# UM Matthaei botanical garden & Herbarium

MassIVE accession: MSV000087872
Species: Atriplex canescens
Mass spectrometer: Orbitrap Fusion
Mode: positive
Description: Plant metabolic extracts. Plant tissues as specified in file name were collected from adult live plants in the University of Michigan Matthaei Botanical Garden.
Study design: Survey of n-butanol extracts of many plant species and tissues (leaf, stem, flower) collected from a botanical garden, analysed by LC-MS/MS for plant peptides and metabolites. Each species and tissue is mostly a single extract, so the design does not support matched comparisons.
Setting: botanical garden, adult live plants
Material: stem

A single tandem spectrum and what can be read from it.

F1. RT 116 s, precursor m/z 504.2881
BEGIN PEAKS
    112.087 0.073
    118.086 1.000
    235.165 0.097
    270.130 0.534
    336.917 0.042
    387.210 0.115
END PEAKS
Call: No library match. Formula candidates: C27H42N3O4S+ (score 0.10, explains 83%). Small ions: 118.086 C5H12NO2+.
